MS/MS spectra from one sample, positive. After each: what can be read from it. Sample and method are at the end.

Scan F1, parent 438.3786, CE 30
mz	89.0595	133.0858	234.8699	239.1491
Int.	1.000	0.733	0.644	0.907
ion	-	-	-	C10H23O6+
Interpretation: Tentative composition C23H52NO6+. Confidence 0.85. Retention time: 586 s.
Structure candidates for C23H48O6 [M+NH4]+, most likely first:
- 0.10 2-[2-[2-[2-(2-tridecoxyethoxy)ethoxy]ethoxy]ethoxy]ethanol, CCCCCCCCCCCCCOCCOCCOCCOCCOCCO
- 0.90 none of these

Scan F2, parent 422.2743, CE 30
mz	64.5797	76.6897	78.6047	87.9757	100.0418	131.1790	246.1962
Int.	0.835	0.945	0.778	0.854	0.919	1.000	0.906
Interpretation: Tentative composition C20H40NO8+. This ion alone may not settle the call. Some main peaks are unassigned, so the spectrum may be mixed. The spectrum may be mixed. Retention time: 586 s.

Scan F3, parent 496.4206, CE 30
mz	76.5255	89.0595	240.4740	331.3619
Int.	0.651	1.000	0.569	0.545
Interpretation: Tentative composition C26H58NO7+. This scan alone may not settle the call. Retention time: 586 s.

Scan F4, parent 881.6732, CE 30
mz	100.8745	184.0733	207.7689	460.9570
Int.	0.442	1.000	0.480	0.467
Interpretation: Probably PC 42:5, C50H90NO8P, as [M+NH4]+. Some main peaks are unassigned, so the spectrum may be mixed. Retention time: 586 s.

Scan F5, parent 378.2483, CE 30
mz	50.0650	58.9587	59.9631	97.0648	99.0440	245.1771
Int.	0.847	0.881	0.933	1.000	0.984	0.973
ion	-	-	-	C6H9O+	C5H7O2+	C16H23NO+•
Interpretation: Tentative composition C18H36NO7+. This scan alone may not settle the call. Confidence 0.90. The spectrum may be mixed. Retention time: 586 s.

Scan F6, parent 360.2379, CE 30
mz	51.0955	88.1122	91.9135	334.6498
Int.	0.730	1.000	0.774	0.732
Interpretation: Tentative composition C18H34NO6+. This scan alone may not settle the call. Some main peaks are unassigned, so the spectrum may be mixed. The spectrum may be mixed. Retention time: 586 s.

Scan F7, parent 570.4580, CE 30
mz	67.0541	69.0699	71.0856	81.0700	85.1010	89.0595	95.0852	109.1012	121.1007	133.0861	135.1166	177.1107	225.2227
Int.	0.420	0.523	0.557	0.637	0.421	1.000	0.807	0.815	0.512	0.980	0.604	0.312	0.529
ion	C5H7+	C5H9+	C5H11+	C6H9+	C6H13+	C4H9O2+	C7H11+	C8H13+	C9H13+	C6H13O3+	C10H15+	-	-
Interpretation: Ion C29H64NO9+, likely [M+NH4]+ of C29H60O9; structure open. Likely class: Organooxygen compounds. This scan alone may not settle the call. Confidence 0.91. The spectrum may be mixed. Retention time: 586 s.
Structure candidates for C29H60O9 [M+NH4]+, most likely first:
- 0.19 CCCCCCCCCCCCCOCCOCCOCCOCCOCCOCCOCCOCCO
- 0.03 CCCCCCCCCCCCOCC(C)OCCOCCOCCOCCOCCOCCOCCO
- 0.03 CC(C)CCCCCCCCCCOCCOCCOCCOCCOCCOCCOCCOCCO
- 0.75 none of these

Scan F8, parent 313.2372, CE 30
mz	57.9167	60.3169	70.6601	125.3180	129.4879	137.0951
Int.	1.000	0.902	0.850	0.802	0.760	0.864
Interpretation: Tentative composition C18H33O4+. This scan alone may not settle the call. Some main peaks are unassigned, so the spectrum may be mixed. Retention time: 586 s.

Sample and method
Organism or sample type: Caenorhabditis elegans
Instrument: Thermo Orbitrap ID-X Tribrid
Medium: NGM plates with OP50, 51 mM NaCl
Method: positive mode lipidomics, C18
Genotype: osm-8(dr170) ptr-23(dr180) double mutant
Material: whole worms (day 1 adults)
Time: day 1 adult
Run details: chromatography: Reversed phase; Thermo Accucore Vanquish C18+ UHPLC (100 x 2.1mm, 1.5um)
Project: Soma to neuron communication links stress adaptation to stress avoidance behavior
